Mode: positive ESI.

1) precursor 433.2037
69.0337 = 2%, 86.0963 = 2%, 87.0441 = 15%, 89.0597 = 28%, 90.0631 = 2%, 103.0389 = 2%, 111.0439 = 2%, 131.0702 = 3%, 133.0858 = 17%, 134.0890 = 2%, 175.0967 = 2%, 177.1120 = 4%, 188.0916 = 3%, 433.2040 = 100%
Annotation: Tentative composition C18H34NaO10+. Another ion of the same compound would help confirm this. It comes off at 2.2 min.
Peaks: 69.0337 C4H5O+ | 87.0441 C4H7O2+ | 89.0597 C4H9O2+ | 103.0389 C4H7O3+ | 111.0439 C6H7O2+ | 131.0702 C6H11O3+ | 175.0967 C8H15O4+ | 177.1120 C8H17O4+ | 433.2040 C18H34NaO10+ (precursor)

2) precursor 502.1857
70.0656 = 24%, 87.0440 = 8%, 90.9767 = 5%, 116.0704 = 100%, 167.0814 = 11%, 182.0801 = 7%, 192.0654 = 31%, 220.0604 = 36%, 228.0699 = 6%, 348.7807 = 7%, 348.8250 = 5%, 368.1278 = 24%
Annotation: By mass alone: 167.0814 C8H11N2O2+, 116.0704 C5H10NO2+, 87.0440 C4H7O2+, 70.0656 C4H8N+. No confident formula. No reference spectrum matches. It comes off at 1.7 min.

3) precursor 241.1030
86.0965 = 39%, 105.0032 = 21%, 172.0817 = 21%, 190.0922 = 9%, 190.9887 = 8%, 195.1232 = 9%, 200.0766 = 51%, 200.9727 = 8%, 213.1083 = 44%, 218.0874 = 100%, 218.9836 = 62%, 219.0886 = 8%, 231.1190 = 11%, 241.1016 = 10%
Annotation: Mass differences fit CO to 213.1083. No confident formula. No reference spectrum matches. It comes off at 0.4 min.

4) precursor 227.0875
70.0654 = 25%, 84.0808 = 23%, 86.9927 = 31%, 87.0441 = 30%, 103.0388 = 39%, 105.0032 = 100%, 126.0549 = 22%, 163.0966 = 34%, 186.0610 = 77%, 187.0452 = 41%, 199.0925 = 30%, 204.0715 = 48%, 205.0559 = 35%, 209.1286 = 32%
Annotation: Mass differences fit CO to 199.0925. By mass alone: 163.0966 C7H15O4+, 103.0388 C4H7O3+, 87.0441 C4H7O2+. No confident formula. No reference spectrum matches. It comes off at 0.4 min.

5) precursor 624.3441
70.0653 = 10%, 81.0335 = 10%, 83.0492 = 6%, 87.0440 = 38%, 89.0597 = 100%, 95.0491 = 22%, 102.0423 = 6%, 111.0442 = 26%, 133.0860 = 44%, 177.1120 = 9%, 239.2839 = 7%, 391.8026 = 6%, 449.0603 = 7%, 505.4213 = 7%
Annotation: By mass alone: 111.0442 C6H7O2+, 95.0491 C6H7O+, 89.0597 C4H9O2+, 87.0440 C4H7O2+, 83.0492 C5H7O+, 81.0335 C5H5O+, 70.0653 C4H8N+. Ranked ion formulas (unconfirmed): C25H54NO16+, score 0.28. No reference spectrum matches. It comes off at 2.6 min.

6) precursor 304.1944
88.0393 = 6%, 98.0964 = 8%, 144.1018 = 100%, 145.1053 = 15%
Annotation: By mass alone: 144.1018 C7H14NO2+, 98.0964 C6H12N+, 88.0393 C3H6NO2+. Ranked ion formulas (unconfirmed): C15H30NO3S+, score 0.36. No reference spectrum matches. It comes off at 2.2 min.

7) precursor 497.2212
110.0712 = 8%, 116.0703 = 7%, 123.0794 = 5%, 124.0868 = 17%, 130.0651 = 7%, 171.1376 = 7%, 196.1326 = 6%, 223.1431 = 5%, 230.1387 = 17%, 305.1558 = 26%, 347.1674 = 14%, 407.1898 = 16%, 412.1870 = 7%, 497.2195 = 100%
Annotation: Likely formula C20H34N4O9 ([M+Na]+, ion C20H34N4NaO9+). Another ion of the same compound would help confirm this. It comes off at 1.0 min.
Peaks: 110.0712 C5H8N3+ | 116.0703 C5H10NO2+ | 123.0794 C6H9N3+• | 124.0868 C6H10N3+ | 130.0651 C9H8N+ | 171.1376 C10H19O2+ | 196.1326 C11H18NO2+ | 223.1431 C12H19N2O2+ | 230.1387 C11H20NO4+ | 407.1898 C17H28N4NaO6+ (C3H6O3 lost) | 497.2195 C20H34N4NaO9+ (precursor)

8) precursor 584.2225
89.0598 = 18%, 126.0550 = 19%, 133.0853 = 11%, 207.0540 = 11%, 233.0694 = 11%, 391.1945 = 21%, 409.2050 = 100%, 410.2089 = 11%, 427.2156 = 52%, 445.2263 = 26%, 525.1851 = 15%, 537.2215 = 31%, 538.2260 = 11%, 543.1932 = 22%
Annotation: By mass alone: 126.0550 C6H8NO2+, 89.0598 C4H9O2+. No confident formula. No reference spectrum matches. It comes off at 2.7 min.

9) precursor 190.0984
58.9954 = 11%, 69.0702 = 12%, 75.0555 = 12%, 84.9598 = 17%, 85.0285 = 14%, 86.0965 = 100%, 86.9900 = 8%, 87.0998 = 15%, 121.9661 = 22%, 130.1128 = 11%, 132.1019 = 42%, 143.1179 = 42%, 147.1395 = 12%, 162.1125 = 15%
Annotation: By mass alone: 86.0965 C5H12N+, 69.0702 C5H9+. No confident formula. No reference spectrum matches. It comes off at 0.6 min.

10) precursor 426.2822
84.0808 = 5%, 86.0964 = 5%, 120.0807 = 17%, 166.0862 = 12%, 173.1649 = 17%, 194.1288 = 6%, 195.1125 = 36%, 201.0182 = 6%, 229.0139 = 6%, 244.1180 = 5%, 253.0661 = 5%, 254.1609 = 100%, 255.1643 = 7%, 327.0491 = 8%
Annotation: By mass alone: 173.1649 C9H21N2O+, 120.0807 C8H10N+. No confident formula. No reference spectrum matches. It comes off at 0.5 min.

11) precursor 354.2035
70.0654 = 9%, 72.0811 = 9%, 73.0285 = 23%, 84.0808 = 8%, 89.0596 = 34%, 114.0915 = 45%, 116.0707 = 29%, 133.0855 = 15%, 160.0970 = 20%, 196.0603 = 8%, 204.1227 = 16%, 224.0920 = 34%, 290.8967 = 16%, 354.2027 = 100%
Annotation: By mass alone: 160.0970 C7H14NO3+, 116.0707 C5H10NO2+, 114.0915 C6H12NO+, 89.0596 C4H9O2+, 84.0808 C5H10N+, 73.0285 C3H5O2+, 72.0811 C4H10N+, 70.0654 C4H8N+. No confident formula. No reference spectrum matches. It comes off at 1.9 min.

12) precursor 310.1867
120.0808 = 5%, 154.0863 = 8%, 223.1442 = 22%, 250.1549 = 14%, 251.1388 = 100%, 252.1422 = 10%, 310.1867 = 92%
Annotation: Tentative composition C14H24N5O3+. It comes off at 0.5 min.
Peaks: 120.0808 C8H10N+ | 154.0863 C8H12NO2+ | 223.1442 C12H19N2O2+ (C2H5N3O lost) | 250.1549 C13H20N3O2+ (CH4N2O lost) | 251.1388 C13H19N2O3+ (CH5N3 lost) | 310.1867 C14H24N5O3+ (precursor)

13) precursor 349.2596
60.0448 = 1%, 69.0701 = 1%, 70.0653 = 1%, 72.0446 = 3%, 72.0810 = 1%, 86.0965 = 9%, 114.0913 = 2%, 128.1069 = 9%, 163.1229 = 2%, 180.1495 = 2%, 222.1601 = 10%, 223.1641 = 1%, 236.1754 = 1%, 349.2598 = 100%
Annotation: Ranked ion formulas (unconfirmed): C19H33N4O2+, score 0.75. If right, neutral C19H32N4O2, [M+H]+. Under C19H33N4O2+: main product ions: 236.1754 C13H22N3O+, 222.1601 C12H20N3O+, 180.1495 C10H18N3+, 163.1229 C10H15N2+, 128.1069 C7H14NO+, 114.0913 C6H12NO+, 86.0965 C5H12N+, 72.0810 C4H10N+, 72.0446 C3H6NO+, 70.0653 C4H8N+, 69.0701 C5H9+, 60.0448 C2H6NO+. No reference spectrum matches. It comes off at 2.5 min.

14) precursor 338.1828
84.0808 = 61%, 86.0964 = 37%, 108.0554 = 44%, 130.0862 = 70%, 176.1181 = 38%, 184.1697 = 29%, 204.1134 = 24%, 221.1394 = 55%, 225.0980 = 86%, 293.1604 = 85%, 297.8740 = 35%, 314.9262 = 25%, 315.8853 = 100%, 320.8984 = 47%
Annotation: Mass differences fit CH3NO to 293.1604. By mass alone: 130.0862 C6H12NO2+, 108.0554 C5H6N3+, 86.0964 C5H12N+, 84.0808 C5H10N+. No confident formula. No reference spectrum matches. It comes off at 1.6 min.

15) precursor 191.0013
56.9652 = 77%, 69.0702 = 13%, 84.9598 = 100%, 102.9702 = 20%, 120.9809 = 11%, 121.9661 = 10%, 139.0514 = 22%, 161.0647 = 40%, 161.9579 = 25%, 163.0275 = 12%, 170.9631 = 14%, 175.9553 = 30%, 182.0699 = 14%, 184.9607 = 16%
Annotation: Reads as inorganic or metal-containing ion. It comes off at 1.9 min.

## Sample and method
Source: Homo sapiens
Acquired on: Q Exactive
Study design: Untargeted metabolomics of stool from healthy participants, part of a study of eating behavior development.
Material: stool
Method: C18 RP-UHPLC, Q Exactive, positive mode
Clinical group: healthy
Extract: ethanol-water (9:1)
Dataset: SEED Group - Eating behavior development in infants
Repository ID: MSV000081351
